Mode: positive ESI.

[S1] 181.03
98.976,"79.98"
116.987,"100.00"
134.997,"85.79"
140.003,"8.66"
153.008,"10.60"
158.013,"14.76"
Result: Probably not a sample metabolite as such: calcium adduct ion, CaC9H10Na+. Elutes at 14.9 min.

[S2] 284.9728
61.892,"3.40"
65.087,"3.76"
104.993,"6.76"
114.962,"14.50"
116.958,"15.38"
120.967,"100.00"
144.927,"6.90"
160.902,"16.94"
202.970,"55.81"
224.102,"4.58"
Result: Likely inorganic or metal-containing ion. Elutes at 15.0 min.

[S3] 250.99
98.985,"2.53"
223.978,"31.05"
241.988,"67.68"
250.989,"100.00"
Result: Likely inorganic or metal-containing ion. Elutes at 15.0 min.

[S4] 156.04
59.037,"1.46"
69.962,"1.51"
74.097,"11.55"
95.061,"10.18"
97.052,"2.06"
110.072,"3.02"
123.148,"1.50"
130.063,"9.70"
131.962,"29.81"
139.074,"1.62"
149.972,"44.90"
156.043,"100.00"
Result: Formula: undetermined. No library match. Elutes at 15.0 min.

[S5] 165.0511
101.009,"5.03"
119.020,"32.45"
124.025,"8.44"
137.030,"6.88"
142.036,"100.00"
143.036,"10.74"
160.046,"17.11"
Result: Probably not a sample metabolite as such: magnesium adduct ion, MgC6H9N2O2+. Elutes at 15.0 min.

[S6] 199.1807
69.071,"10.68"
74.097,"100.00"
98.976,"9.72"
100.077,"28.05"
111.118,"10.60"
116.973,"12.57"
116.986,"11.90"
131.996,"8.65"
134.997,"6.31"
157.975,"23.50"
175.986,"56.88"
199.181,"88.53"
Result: Low-mass fragments fit 111.118 C8H15+, 100.077 C5H10NO+. Formula: undetermined. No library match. Elutes at 15.1 min.

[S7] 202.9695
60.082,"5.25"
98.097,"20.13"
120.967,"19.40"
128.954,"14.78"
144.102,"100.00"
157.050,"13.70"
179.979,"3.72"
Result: Formula: undetermined. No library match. Elutes at 15.1 min.

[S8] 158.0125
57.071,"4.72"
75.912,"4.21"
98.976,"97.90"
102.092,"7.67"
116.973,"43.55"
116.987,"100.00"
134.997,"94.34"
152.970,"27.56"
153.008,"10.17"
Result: Likely inorganic or metal-containing ion. Elutes at 15.1 min.

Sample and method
Source: Avena barbata
Instrument: Q Exactive
Study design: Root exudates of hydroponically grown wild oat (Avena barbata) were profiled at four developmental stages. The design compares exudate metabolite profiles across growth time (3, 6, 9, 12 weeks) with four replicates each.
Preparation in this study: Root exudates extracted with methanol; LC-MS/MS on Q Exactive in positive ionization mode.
Setting: hydroponic culture
Method: positive mode, MS/MS, Q Exactive
Material: root exudate
Time: 12 weeks
Extract: methanol
Data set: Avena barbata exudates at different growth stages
